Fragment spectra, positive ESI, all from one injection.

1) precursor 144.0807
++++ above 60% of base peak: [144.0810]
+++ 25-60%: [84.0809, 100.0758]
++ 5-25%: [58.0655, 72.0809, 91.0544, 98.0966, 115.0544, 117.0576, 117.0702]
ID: Tentative composition C10H10N+. The spectrum may be mixed. Retention 7.5 min. Energy setting: 53.

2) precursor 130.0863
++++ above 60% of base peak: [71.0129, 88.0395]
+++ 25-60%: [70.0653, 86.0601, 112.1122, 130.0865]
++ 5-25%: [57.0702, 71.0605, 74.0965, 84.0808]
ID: C6H12NO2+; most likely C6H11NO2 as [M+H]+. No structure assigned. The spectrum may be mixed. Retention 7.5 min. Energy setting: 53.
Ranked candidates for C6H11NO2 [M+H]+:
- 2-imino-4-methylpentanoic acid, CC(C)CC(=N)C(=O)O 0.04
- 3-oxo-N-propan-2-ylpropanamide, CC(C)NC(=O)CC=O 0.04
- 3-(propylamino)prop-2-enoic acid, CCCNC=CC(=O)O 0.04
- something else 0.88
Assigned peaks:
- m/z 130.0865 C6H12NO2+ (precursor)
- m/z 88.0395 C3H6NO2+ (C3H6 lost)
- m/z 86.0601 C4H8NO+ (C2H4O lost)
- m/z 84.0808 C5H10N+ (CH2O2 lost)
- m/z 74.0965 C4H12N+ (C2O2 lost)
- m/z 71.0129 C3H3O2+ (C3H9N lost)
- m/z 70.0653 C4H8N+ (C2H4O2 lost)
- m/z 57.0702 C4H9+ (C2H3NO2 lost)

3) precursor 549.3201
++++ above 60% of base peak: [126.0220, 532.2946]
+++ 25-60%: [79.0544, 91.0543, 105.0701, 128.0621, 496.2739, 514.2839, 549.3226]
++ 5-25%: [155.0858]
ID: Tentative composition C26H49N2O8S+. This spectrum alone may not be enough to confirm it. Retention 7.5 min. Energy setting: 53.
Assigned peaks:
- m/z 549.3226 C26H49N2O8S+ (precursor)
- m/z 532.2946 C26H46NO8S+ (NH3 lost)
- m/z 514.2839 C26H44NO7S+ (H2O + NH3 lost)
- m/z 496.2739 C26H42NO6S+ (2 H2O + NH3 lost)
- m/z 155.0858 C12H11+
- m/z 128.0621 C10H8+•
- m/z 126.0220 C2H8NO3S+
- m/z 105.0701 C8H9+
- m/z 91.0543 C7H7+
- m/z 79.0544 C6H7+

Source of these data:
Organism: Mus musculus
MS platform: Thermo Q Exactive Orbitrap
Run details: treatment: vehicle (saline); time: 4 h after injection; material: duodenum intestinal content; chromatography: HILIC; Merck SeQuant ZIC-HILIC (150 x 2.1 mm, 5 µm); treatment group: Vehicle
Data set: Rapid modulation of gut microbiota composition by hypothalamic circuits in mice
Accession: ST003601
